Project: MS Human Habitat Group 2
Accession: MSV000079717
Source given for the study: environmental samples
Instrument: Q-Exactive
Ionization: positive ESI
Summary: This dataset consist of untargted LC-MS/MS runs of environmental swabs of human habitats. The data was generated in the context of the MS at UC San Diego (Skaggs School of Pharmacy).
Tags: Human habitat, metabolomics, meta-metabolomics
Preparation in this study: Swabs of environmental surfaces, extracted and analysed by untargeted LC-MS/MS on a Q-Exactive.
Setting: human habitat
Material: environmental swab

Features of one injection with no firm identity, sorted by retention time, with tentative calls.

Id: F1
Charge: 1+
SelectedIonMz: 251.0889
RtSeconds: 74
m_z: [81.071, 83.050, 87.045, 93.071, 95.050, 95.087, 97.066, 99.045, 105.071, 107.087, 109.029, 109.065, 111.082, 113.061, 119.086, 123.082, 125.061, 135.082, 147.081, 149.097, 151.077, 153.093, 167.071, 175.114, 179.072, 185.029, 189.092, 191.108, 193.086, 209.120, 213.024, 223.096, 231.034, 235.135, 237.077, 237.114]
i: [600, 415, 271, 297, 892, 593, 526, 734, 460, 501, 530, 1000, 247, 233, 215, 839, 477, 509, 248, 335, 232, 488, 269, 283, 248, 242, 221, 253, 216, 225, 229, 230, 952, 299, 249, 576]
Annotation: Composition C11H16NaO5+; not identified further. Another ion of the same compound would help confirm this.

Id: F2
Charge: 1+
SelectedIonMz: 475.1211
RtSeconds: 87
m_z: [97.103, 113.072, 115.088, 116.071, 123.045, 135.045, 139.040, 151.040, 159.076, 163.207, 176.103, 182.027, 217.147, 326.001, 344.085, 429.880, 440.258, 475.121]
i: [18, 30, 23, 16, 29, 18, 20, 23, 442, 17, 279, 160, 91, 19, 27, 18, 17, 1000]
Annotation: Composition C21H24NaO11+; not identified further. Another ion of the same compound would help confirm this.

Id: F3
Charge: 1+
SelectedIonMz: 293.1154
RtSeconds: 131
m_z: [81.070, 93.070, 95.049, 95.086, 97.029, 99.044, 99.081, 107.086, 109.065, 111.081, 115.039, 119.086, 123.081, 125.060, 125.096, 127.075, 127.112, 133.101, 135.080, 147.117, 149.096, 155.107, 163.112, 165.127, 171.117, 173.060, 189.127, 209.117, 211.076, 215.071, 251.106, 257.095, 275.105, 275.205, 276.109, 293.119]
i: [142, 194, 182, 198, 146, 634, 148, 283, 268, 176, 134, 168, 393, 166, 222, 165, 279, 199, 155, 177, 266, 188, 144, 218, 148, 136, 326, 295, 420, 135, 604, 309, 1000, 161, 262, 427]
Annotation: Ion C19H17O3+, likely [M+H]+ of C19H16O3; structure open.
Peaks:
81.070 C6H9+
93.070 C7H9+
95.049 C6H7O+
95.086 C7H11+
97.029 C5H5O2+
99.044 C5H7O2+
107.086 C8H11+
109.065 C7H9O+
111.081 C7H11O+
115.039 C5H7O3+
119.086 C9H11+
125.060 C7H9O2+
127.075 C7H11O2+
173.060 C11H9O2+
211.076 C14H11O2+ (C5H6O lost)
215.071 C13H11O3+ (C6H6 lost)
251.106 C17H15O2+ (C2H2O lost)
257.095 C19H13O+ (2 H2O lost)
293.119 C19H17O3+ precursor

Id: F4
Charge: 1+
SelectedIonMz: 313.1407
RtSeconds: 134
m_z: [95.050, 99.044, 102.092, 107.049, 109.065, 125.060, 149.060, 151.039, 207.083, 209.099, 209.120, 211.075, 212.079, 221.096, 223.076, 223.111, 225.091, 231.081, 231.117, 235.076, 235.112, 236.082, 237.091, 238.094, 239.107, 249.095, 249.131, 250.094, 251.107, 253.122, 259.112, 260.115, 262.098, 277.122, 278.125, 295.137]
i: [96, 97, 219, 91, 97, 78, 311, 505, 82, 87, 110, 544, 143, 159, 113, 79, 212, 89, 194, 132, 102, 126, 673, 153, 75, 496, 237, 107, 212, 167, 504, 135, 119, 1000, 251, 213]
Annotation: By mass alone: 125.060 C7H9O2+, 109.065 C7H9O+, 107.049 C7H7O+, 102.092 C5H12NO+, 99.044 C5H7O2+, 95.050 C6H7O+.

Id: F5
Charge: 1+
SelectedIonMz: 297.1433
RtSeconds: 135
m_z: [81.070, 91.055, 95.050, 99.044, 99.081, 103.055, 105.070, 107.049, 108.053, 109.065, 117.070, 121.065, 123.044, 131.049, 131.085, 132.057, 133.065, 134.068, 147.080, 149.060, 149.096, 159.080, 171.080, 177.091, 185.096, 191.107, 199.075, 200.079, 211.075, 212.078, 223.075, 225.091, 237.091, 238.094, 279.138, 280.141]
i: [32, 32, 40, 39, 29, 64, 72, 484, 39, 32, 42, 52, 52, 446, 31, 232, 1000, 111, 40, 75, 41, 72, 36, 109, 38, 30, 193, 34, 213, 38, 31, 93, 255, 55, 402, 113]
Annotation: By mass alone: 123.044 C7H7O2+, 121.065 C8H9O+, 107.049 C7H7O+, 105.070 C8H9+, 103.055 C8H7+. Ranked ion formulas (unconfirmed): C14H21N2O5+ (78% of fragment height).

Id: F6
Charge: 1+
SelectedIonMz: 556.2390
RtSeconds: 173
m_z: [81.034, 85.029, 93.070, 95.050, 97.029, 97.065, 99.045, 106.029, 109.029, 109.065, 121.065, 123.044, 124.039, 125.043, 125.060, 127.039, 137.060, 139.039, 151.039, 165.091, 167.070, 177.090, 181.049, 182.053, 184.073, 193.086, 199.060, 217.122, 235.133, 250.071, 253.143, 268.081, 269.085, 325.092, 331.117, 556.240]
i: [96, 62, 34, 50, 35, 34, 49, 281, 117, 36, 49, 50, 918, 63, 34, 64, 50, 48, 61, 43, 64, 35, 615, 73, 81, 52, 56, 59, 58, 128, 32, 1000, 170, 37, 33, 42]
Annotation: Ranked ion formulas (unconfirmed): C26H38NO12+ (93% of fragment height). The first would be C26H34O12 as [M+NH4]+. If C26H38NO12+: peaks explained: 268.081 C12H14NO6+, 250.071 C12H12NO5+, 235.133 C14H19O3+, 217.122 C14H17O2+, 199.060 C9H11O5+, 193.086 C11H13O3+, 181.049 C9H9O4+, 167.070 C9H11O3+, 165.091 C10H13O2+, 151.039 C8H7O3+, 139.039 C7H7O3+, 137.060 C8H9O2+, 127.039 C6H7O3+, 123.044 C7H7O2+, 121.065 C8H9O+, 109.029 C6H5O2+, 99.045 C5H7O2+, 95.050 C6H7O+, 85.029 C4H5O2+, 81.034 C5H5O+.

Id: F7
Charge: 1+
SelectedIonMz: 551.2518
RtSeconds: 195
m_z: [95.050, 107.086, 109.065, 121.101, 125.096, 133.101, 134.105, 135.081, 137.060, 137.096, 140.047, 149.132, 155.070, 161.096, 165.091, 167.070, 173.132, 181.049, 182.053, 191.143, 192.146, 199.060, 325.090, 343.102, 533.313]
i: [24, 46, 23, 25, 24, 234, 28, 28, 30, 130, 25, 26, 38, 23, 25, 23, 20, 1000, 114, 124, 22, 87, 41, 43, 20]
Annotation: By mass alone: 137.096 C9H13O+, 133.101 C10H13+.

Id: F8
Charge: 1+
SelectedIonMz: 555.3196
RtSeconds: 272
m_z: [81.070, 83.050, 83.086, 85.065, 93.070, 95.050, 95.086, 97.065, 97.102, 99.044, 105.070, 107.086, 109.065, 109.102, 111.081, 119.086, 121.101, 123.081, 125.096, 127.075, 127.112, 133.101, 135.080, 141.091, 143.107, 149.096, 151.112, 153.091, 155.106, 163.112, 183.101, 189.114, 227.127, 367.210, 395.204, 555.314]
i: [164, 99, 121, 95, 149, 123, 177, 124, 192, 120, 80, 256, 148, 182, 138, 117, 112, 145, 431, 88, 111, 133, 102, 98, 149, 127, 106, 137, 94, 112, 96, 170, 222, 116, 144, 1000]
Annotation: By mass alone: 163.112 C11H15O+, 151.112 C10H15O+, 143.107 C8H15O2+, 141.091 C8H13O2+, 133.101 C10H13+, 127.112 C8H15O+, 127.075 C7H11O2+, 119.086 C9H11+, 111.081 C7H11O+, 109.102 C8H13+, 109.065 C7H9O+, 107.086 C8H11+, 105.070 C8H9+, 99.044 C5H7O2+, 97.102 C7H13+, 97.065 C6H9O+, 95.086 C7H11+, 95.050 C6H7O+, 93.070 C7H9+, 85.065 C5H9O+, 83.086 C6H11+, 83.050 C5H7O+, 81.070 C6H9+.

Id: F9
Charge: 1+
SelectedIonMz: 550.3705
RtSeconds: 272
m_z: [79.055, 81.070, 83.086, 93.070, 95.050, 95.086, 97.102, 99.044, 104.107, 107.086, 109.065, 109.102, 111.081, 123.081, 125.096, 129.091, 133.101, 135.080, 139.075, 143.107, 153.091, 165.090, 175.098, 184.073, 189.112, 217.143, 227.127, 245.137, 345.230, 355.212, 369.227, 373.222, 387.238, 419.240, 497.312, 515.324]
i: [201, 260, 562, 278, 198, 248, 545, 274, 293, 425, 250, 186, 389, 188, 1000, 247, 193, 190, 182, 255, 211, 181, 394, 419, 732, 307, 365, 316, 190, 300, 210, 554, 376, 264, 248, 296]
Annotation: By mass alone: 143.107 C8H15O2+, 133.101 C10H13+, 129.091 C7H13O2+, 111.081 C7H11O+, 109.102 C8H13+, 109.065 C7H9O+, 107.086 C8H11+, 104.107 C5H14NO+, 99.044 C5H7O2+, 97.102 C7H13+, 95.086 C7H11+, 95.050 C6H7O+, 93.070 C7H9+, 83.086 C6H11+, 81.070 C6H9+, 79.055 C6H7+. Ranked ion formulas (unconfirmed): C29H53NNaO7+ (91% of fragment height).

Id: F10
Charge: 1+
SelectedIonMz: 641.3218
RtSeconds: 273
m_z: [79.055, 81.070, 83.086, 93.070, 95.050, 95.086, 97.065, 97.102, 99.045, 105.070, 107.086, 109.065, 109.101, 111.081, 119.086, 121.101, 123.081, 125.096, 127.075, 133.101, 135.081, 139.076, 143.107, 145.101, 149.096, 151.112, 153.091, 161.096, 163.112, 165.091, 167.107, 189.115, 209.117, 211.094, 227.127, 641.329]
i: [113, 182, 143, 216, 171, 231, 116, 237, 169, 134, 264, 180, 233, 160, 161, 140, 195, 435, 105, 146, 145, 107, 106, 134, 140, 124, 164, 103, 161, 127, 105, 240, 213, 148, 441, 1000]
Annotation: By mass alone: 163.112 C11H15O+, 151.112 C10H15O+, 145.101 C11H13+, 143.107 C8H15O2+, 133.101 C10H13+, 127.075 C7H11O2+, 119.086 C9H11+, 111.081 C7H11O+, 109.101 C8H13+, 109.065 C7H9O+, 107.086 C8H11+, 105.070 C8H9+, 99.045 C5H7O2+, 97.102 C7H13+, 97.065 C6H9O+, 95.086 C7H11+, 95.050 C6H7O+, 93.070 C7H9+, 83.086 C6H11+, 81.070 C6H9+, 79.055 C6H7+. Ranked ion formulas (unconfirmed): C38H45N2O7+ (96% of fragment height).

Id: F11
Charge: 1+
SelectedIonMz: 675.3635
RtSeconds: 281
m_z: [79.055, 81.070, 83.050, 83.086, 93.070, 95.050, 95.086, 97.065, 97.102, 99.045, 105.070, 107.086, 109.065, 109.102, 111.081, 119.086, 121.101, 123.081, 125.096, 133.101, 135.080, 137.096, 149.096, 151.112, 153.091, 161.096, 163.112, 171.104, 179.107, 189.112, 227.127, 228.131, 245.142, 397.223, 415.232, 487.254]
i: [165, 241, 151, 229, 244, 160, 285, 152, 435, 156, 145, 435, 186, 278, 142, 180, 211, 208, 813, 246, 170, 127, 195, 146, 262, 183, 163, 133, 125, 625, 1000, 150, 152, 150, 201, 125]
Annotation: By mass alone: 163.112 C11H15O+, 151.112 C10H15O+, 137.096 C9H13O+, 133.101 C10H13+, 119.086 C9H11+, 111.081 C7H11O+, 109.102 C8H13+, 109.065 C7H9O+, 107.086 C8H11+, 105.070 C8H9+, 99.045 C5H7O2+, 97.102 C7H13+, 97.065 C6H9O+, 95.086 C7H11+, 95.050 C6H7O+, 93.070 C7H9+, 83.086 C6H11+, 83.050 C5H7O+, 81.070 C6H9+, 79.055 C6H7+. Ranked ion formulas (unconfirmed): C39H51N2O8+ (100% of fragment height).

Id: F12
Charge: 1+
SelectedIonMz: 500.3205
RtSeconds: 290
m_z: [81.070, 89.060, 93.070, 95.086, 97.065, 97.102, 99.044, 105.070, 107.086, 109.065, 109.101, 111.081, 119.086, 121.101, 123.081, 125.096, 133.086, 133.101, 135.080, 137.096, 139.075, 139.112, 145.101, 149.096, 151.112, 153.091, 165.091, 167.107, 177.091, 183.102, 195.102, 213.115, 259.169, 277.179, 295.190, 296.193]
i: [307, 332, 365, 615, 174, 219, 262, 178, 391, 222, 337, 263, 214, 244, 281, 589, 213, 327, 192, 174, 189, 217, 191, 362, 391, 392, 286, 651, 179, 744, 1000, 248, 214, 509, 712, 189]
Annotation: Composition C26H46NO8+; not identified further. This scan alone may not settle the call.
Peaks:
81.070 C6H9+
89.060 C4H9O2+
93.070 C7H9+
95.086 C7H11+
97.065 C6H9O+
97.102 C7H13+
99.044 C5H7O2+
105.070 C8H9+
107.086 C8H11+
109.065 C7H9O+
109.101 C8H13+
111.081 C7H11O+
119.086 C9H11+
133.086 C6H13O3+
133.101 C10H13+
137.096 C9H13O+
139.075 C8H11O2+
139.112 C9H15O+
145.101 C11H13+
151.112 C10H15O+
153.091 C9H13O2+
165.091 C10H13O2+
167.107 C10H15O2+
177.091 C11H13O2+
183.102 C10H15O3+
195.102 C11H15O3+
213.115 C14H15NO+•
259.169 C17H23O2+
277.179 C17H25O3+
295.190 C17H27O4+

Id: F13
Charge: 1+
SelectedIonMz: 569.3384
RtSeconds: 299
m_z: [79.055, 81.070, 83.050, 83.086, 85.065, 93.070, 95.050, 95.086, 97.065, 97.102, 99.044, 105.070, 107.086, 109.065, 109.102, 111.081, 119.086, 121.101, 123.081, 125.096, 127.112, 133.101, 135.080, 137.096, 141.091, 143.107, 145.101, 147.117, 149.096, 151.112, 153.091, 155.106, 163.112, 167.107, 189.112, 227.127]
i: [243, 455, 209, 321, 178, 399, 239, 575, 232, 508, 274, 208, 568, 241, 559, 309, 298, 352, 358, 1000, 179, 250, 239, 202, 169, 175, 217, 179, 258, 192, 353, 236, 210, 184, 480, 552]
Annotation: By mass alone: 163.112 C11H15O+, 151.112 C10H15O+, 147.117 C11H15+, 145.101 C11H13+, 143.107 C8H15O2+, 141.091 C8H13O2+, 137.096 C9H13O+, 133.101 C10H13+, 127.112 C8H15O+, 119.086 C9H11+, 111.081 C7H11O+, 109.102 C8H13+, 109.065 C7H9O+, 107.086 C8H11+, 105.070 C8H9+, 99.044 C5H7O2+, 97.102 C7H13+, 97.065 C6H9O+, 95.086 C7H11+, 95.050 C6H7O+, 93.070 C7H9+, 85.065 C5H9O+, 83.086 C6H11+, 83.050 C5H7O+, 81.070 C6H9+, 79.055 C6H7+. Ranked ion formulas (unconfirmed): C34H50O5P+ (100% of fragment height).

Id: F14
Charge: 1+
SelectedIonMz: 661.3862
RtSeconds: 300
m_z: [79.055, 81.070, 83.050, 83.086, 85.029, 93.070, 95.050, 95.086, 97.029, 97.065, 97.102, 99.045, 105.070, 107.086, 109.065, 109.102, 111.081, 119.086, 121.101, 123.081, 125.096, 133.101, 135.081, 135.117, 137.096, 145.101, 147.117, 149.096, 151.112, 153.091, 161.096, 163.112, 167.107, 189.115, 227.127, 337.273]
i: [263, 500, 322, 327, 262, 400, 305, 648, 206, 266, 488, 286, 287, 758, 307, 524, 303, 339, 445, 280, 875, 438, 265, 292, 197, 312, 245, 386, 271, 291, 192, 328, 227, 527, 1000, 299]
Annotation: By mass alone: 163.112 C11H15O+, 151.112 C10H15O+, 147.117 C11H15+, 145.101 C11H13+, 137.096 C9H13O+, 135.117 C10H15+, 133.101 C10H13+, 119.086 C9H11+, 111.081 C7H11O+, 109.102 C8H13+, 109.065 C7H9O+, 107.086 C8H11+, 105.070 C8H9+, 99.045 C5H7O2+, 97.102 C7H13+, 97.065 C6H9O+, 97.029 C5H5O2+, 95.086 C7H11+, 95.050 C6H7O+, 93.070 C7H9+, 85.029 C4H5O2+, 83.086 C6H11+, 83.050 C5H7O+, 81.070 C6H9+, 79.055 C6H7+.

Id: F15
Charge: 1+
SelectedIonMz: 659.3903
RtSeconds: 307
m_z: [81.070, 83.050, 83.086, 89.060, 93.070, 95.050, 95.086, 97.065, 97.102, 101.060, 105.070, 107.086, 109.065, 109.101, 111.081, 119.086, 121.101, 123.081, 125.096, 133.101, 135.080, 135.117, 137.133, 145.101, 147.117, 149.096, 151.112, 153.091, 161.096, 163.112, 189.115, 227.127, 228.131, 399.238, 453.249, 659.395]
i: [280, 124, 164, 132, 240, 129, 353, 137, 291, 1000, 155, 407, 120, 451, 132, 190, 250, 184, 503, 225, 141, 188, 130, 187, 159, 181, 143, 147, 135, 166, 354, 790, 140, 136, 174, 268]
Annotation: By mass alone: 163.112 C11H15O+, 151.112 C10H15O+, 147.117 C11H15+, 145.101 C11H13+, 137.133 C10H17+, 135.117 C10H15+, 133.101 C10H13+, 119.086 C9H11+, 111.081 C7H11O+, 109.101 C8H13+, 109.065 C7H9O+, 107.086 C8H11+, 105.070 C8H9+, 101.060 C5H9O2+, 97.102 C7H13+, 97.065 C6H9O+, 95.086 C7H11+, 95.050 C6H7O+, 93.070 C7H9+, 89.060 C4H9O2+, 83.086 C6H11+, 83.050 C5H7O+, 81.070 C6H9+. Ranked ion formulas (unconfirmed): C36H55N2O9+ (100% of fragment height).

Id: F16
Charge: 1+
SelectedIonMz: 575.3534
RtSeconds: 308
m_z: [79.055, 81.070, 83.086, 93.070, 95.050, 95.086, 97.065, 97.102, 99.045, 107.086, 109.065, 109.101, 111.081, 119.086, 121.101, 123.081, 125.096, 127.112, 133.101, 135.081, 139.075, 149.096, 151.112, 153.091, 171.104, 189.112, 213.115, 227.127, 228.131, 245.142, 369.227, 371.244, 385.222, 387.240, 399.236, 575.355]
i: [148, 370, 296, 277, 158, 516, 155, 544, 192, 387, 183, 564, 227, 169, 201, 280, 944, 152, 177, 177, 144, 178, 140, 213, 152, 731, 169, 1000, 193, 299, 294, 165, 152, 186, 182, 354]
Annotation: By mass alone: 133.101 C10H13+, 127.112 C8H15O+, 119.086 C9H11+, 111.081 C7H11O+, 109.101 C8H13+, 109.065 C7H9O+, 107.086 C8H11+, 99.045 C5H7O2+, 97.102 C7H13+, 97.065 C6H9O+, 95.086 C7H11+, 95.050 C6H7O+, 93.070 C7H9+, 83.086 C6H11+, 81.070 C6H9+, 79.055 C6H7+. Ranked ion formulas (unconfirmed): C28H51N2O10+ (93% of fragment height).
